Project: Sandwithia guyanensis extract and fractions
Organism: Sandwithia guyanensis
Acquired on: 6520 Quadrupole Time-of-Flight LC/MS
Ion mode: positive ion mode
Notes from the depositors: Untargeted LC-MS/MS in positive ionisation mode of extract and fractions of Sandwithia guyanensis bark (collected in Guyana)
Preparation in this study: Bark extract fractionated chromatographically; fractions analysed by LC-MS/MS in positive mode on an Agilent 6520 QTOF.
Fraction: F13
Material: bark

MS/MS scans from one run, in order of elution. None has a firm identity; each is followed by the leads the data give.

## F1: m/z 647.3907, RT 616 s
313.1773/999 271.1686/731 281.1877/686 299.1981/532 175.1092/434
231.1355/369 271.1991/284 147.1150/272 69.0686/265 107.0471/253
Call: Ion formula probably C40H55O7+. This ion alone may not settle the call.

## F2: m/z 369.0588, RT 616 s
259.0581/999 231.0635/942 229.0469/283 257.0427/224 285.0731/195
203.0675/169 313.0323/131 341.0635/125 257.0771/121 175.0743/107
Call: The ion is C19H13O8+. This ion alone may not settle the call.

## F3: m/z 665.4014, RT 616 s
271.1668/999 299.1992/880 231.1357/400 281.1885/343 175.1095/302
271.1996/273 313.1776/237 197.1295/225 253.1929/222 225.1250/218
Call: Ion formula probably C40H57O8+. A better scan would help confirm this.

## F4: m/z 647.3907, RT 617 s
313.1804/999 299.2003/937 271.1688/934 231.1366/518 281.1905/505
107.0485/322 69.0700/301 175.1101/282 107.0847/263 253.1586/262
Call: Ion formula probably C40H55O7+. This ion alone may not settle the call. (p = 0.79).
Peak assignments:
- 69.0700 = C5H9+
- 107.0485 = C7H7O+
- 107.0847 = C8H11+
- 253.1586 = C18H21O+
- 271.1688 = C18H23O2+
- 281.1905 = C20H25O+
- 299.2003 = C20H27O2+
- 313.1804 = C20H25O3+

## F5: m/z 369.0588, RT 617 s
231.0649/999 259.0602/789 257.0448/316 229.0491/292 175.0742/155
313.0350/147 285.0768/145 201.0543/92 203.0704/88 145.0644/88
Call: The ion is C19H13O8+.

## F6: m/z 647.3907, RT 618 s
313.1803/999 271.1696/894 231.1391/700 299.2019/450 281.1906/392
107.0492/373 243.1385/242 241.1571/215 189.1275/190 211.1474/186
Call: Ion formula probably C40H55O7+. This ion alone may not settle the call. (p = 0.81).
Peak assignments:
- 107.0492 = C7H7O+
- 189.1275 = C13H17O+
- 211.1474 = C16H19+
- 231.1391 = C15H19O2+
- 243.1385 = C16H19O2+
- 271.1696 = C18H23O2+
- 281.1906 = C20H25O+
- 299.2019 = C20H27O2+
- 313.1803 = C20H25O3+

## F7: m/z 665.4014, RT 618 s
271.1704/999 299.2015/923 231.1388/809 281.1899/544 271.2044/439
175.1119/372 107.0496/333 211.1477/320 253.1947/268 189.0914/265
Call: Ion formula probably C40H57O8+. (p = 0.84).
Peak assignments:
- 107.0496 = C7H7O+
- 175.1119 = C12H15O+
- 189.0914 = C12H13O2+
- 211.1477 = C16H19+
- 231.1388 = C15H19O2+
- 253.1947 = C19H25+
- 271.1704 = C18H23O2+
- 281.1899 = C20H25O+
- 299.2015 = C20H27O2+

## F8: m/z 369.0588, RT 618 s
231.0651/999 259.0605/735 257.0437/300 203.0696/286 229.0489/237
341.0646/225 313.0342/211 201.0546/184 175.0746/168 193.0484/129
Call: The ion is C19H13O8+.

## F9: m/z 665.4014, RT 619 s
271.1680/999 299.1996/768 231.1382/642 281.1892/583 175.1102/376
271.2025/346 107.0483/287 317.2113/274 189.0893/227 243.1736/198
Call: Ion formula probably C40H57O8+. (p = 0.84).
Peak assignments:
- 107.0483 = C7H7O+
- 231.1382 = C15H19O2+
- 243.1736 = C17H23O+
- 281.1892 = C20H25O+
- 299.1996 = C20H27O2+
- 317.2113 = C20H29O3+

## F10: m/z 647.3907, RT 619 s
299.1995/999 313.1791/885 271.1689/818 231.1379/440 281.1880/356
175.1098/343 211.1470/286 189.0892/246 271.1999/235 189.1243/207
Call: Ion formula probably C40H55O7+. This ion alone may not settle the call.

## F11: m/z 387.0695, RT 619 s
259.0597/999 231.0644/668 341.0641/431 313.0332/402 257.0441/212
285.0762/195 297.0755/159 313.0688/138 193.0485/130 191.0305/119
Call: Likely Stictic acid, COc1cc(C)c2c(c1C=O)Oc1c(c(C)c(O)c3c1C(O)OC3=O)OC2=O or a close isomer (C19H14O9, [M+H]+). (p = 0.86).
Chance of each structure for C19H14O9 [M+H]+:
- Stictic acid, COc1cc(C)c2c(c1C=O)Oc1c(c(C)c(O)c3c1C(O)OC3=O)OC2=O: 0.46
- other: 0.54
Peak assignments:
- 231.0644 = C13H11O4+
- 257.0441 = C14H9O5+
- 259.0597 = C14H11O5+
- 285.0762 = C16H13O5+
- 297.0755 = C17H13O5+ (loss of C2H2O4)
- 313.0332 = C16H9O7+ (loss of C3H6O2)

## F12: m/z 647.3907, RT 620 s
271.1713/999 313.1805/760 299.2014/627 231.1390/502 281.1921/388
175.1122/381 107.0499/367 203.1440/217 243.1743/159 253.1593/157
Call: Ion formula probably C40H55O7+. This ion alone may not settle the call. (p = 0.74).
Peak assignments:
- 107.0499 = C7H7O+
- 175.1122 = C12H15O+
- 203.1440 = C14H19O+
- 231.1390 = C15H19O2+
- 243.1743 = C17H23O+
- 253.1593 = C18H21O+
- 299.2014 = C20H27O2+
- 313.1805 = C20H25O3+

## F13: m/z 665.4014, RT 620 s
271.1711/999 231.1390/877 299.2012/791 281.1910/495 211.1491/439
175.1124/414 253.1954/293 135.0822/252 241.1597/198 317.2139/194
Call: Ion formula probably C40H57O8+. (p = 0.79).
Peak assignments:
- 175.1124 = C12H15O+
- 211.1491 = C16H19+
- 231.1390 = C15H19O2+
- 241.1597 = C17H21O+
- 253.1954 = C19H25+
- 281.1910 = C20H25O+
- 299.2012 = C20H27O2+

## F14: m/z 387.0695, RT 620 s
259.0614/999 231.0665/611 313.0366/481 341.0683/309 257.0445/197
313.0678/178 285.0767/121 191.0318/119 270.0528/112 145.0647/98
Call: The ion is C19H15O9+. This ion alone may not settle the call.

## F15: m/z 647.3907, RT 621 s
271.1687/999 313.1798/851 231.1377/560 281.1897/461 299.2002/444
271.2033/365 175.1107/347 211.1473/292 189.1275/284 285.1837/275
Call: Ion formula probably C40H55O7+. This ion alone may not settle the call. (p = 0.74).
Peak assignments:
- 189.1275 = C13H17O+
- 211.1473 = C16H19+
- 231.1377 = C15H19O2+
- 271.1687 = C18H23O2+
- 281.1897 = C20H25O+
- 285.1837 = C19H25O2+
- 299.2002 = C20H27O2+
- 313.1798 = C20H25O3+

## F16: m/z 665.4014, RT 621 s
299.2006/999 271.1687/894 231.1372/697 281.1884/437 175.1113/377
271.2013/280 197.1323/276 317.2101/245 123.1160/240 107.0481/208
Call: Ion formula probably C40H57O8+. (p = 0.84).
Peak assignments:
- 123.1160 = C9H15+
- 175.1113 = C12H15O+
- 197.1323 = C15H17+
- 231.1372 = C15H19O2+
- 271.1687 = C18H23O2+
- 299.2006 = C20H27O2+
- 317.2101 = C20H29O3+

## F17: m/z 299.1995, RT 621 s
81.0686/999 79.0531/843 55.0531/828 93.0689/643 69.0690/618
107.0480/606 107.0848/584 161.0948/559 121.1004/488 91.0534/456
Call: The ion is C20H27O2+.

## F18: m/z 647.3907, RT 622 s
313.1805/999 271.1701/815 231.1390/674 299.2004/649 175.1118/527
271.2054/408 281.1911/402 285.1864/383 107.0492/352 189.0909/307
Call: Ion formula probably C40H55O7+. This ion alone may not settle the call. (p = 0.79).
Peak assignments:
- 107.0492 = C7H7O+
- 175.1118 = C12H15O+
- 189.0909 = C12H13O2+
- 231.1390 = C15H19O2+
- 271.1701 = C18H23O2+
- 271.2054 = C19H27O+
- 281.1911 = C20H25O+
- 299.2004 = C20H27O2+
- 313.1805 = C20H25O3+

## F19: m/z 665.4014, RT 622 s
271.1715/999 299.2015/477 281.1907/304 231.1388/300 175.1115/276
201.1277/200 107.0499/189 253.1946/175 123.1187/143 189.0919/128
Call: Ion formula probably C40H57O8+. (p = 0.84).
Peak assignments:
- 107.0499 = C7H7O+
- 175.1115 = C12H15O+
- 189.0919 = C12H13O2+
- 201.1277 = C14H17O+
- 231.1388 = C15H19O2+
- 253.1946 = C19H25+
- 281.1907 = C20H25O+
- 299.2015 = C20H27O2+

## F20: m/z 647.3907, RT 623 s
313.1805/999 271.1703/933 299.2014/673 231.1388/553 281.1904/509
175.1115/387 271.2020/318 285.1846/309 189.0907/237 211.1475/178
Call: Ion formula probably C40H55O7+. This ion alone may not settle the call. (p = 0.80).
Peak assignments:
- 175.1115 = C12H15O+
- 189.0907 = C12H13O2+
- 211.1475 = C16H19+
- 231.1388 = C15H19O2+
- 271.1703 = C18H23O2+
- 281.1904 = C20H25O+
- 285.1846 = C19H25O2+
- 299.2014 = C20H27O2+
- 313.1805 = C20H25O3+

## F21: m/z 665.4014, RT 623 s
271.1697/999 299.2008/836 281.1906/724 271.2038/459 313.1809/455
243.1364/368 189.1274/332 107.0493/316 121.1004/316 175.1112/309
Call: Ion formula probably C40H57O8+. (p = 0.81).
Peak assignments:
- 107.0493 = C7H7O+
- 121.1004 = C9H13+
- 175.1112 = C12H15O+
- 189.1274 = C13H17O+
- 271.1697 = C18H23O2+
- 281.1906 = C20H25O+
- 299.2008 = C20H27O2+
- 313.1809 = C20H25O3+

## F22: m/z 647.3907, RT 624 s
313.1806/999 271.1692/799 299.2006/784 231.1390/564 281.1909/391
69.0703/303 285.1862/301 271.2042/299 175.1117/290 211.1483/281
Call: Ion formula probably C40H55O7+. This ion alone may not settle the call. (p = 0.79).
Peak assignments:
- 69.0703 = C5H9+
- 175.1117 = C12H15O+
- 211.1483 = C16H19+
- 231.1390 = C15H19O2+
- 271.1692 = C18H23O2+
- 281.1909 = C20H25O+
- 285.1862 = C19H25O2+
- 299.2006 = C20H27O2+
- 313.1806 = C20H25O3+

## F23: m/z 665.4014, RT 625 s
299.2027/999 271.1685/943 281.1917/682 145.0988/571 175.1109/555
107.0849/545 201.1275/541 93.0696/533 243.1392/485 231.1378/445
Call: Ion formula probably C40H57O8+. (p = 0.77).
Peak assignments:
- 93.0696 = C7H9+
- 107.0849 = C8H11+
- 175.1109 = C12H15O+
- 201.1275 = C14H17O+
- 231.1378 = C15H19O2+
- 271.1685 = C18H23O2+

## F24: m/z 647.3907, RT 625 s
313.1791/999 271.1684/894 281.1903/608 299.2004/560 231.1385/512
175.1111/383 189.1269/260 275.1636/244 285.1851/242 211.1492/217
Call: Ion formula probably C40H55O7+. This ion alone may not settle the call. (p = 0.78).
Peak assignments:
- 175.1111 = C12H15O+
- 189.1269 = C13H17O+
- 211.1492 = C16H19+
- 231.1385 = C15H19O2+
- 271.1684 = C18H23O2+
- 275.1636 = C17H23O3+
- 281.1903 = C20H25O+
- 285.1851 = C19H25O2+
- 299.2004 = C20H27O2+
- 313.1791 = C20H25O3+

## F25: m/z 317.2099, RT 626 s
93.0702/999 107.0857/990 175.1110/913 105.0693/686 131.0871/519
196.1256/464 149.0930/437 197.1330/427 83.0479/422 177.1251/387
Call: C20H29O3+; most likely C20H28O3 as [M+H]+. No structure assigned. (p = 0.83).
Chance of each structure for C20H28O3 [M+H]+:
- CC(C)c1ccc2c(c1)C(O)CC1C(C)(C(=O)O)CCCC21C: 0.08
- CC(C)(O)c1ccc2c(c1)CCC1C(C)(C(=O)O)CCCC21C: 0.05
- other: 0.87
Peak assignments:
- 93.0702 = C7H9+
- 105.0693 = C8H9+
- 107.0857 = C8H11+
- 175.1110 = C12H15O+
- 196.1256 = C15H16+•
- 197.1330 = C15H17+

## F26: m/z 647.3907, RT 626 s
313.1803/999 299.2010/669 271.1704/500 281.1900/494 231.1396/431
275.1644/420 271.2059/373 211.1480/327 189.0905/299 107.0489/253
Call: Ion formula probably C40H55O7+. This ion alone may not settle the call. (p = 0.77).
Peak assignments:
- 107.0489 = C7H7O+
- 189.0905 = C12H13O2+
- 211.1480 = C16H19+
- 271.1704 = C18H23O2+
- 271.2059 = C19H27O+
- 275.1644 = C17H23O3+
- 281.1900 = C20H25O+
- 299.2010 = C20H27O2+
- 313.1803 = C20H25O3+

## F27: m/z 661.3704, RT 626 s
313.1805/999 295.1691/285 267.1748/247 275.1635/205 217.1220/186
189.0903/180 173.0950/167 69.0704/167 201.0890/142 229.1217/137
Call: Ion formula probably C40H53O8+. (p = 0.81).
Peak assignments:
- 69.0704 = C5H9+
- 189.0903 = C12H13O2+
- 217.1220 = C14H17O2+
- 229.1217 = C15H17O2+
- 267.1748 = C19H23O+
- 275.1635 = C17H23O3+
- 295.1691 = C20H23O2+
- 313.1805 = C20H25O3+

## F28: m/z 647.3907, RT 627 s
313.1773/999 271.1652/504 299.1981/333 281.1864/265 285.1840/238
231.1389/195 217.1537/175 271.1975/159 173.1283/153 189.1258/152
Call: Ion formula probably C40H55O7+. This ion alone may not settle the call.

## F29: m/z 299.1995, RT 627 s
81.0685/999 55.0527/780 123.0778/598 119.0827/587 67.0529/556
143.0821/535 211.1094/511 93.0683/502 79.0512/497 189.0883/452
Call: Ion formula probably C20H27O2+. Some main peaks are unassigned, so the spectrum may be mixed.

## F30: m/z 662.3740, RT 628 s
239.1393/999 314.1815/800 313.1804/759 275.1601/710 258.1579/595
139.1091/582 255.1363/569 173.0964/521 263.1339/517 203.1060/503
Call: Ion formula probably C40H53O8+. What was isolated is the M+1 isotope of that ion.

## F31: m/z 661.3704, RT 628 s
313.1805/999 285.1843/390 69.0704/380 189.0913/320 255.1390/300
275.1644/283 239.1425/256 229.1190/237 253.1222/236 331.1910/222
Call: Ion formula probably C40H53O8+. (p = 0.81).
Peak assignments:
- 69.0704 = C5H9+
- 189.0913 = C12H13O2+
- 239.1425 = C17H19O+
- 253.1222 = C17H17O2+
- 255.1390 = C17H19O2+
- 275.1644 = C17H23O3+
- 285.1843 = C19H25O2+
- 313.1805 = C20H25O3+
- 331.1910 = C20H27O4+

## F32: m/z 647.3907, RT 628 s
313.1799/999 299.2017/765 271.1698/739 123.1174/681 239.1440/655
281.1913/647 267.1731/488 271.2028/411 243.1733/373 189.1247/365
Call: Ion formula probably C40H55O7+. This ion alone may not settle the call. (p = 0.70).
Peak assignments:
- 123.1174 = C9H15+
- 239.1440 = C17H19O+
- 271.1698 = C18H23O2+
- 281.1913 = C20H25O+
- 299.2017 = C20H27O2+
- 313.1799 = C20H25O3+

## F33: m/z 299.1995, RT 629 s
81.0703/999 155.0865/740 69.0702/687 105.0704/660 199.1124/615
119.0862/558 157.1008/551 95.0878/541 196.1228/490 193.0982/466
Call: Ion formula probably C20H27O2+. (p = 0.60).
Peak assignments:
- 69.0702 = C5H9+
- 81.0703 = C6H9+
- 105.0704 = C8H9+
- 119.0862 = C9H11+
- 155.0865 = C12H11+
- 157.1008 = C12H13+
- 199.1124 = C14H15O+

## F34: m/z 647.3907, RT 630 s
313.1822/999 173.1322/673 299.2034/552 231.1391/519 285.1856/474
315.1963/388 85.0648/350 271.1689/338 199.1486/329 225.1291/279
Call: Fragments with one fitting formula: 173.1322 C13H17+, 85.0648 C5H9O+.
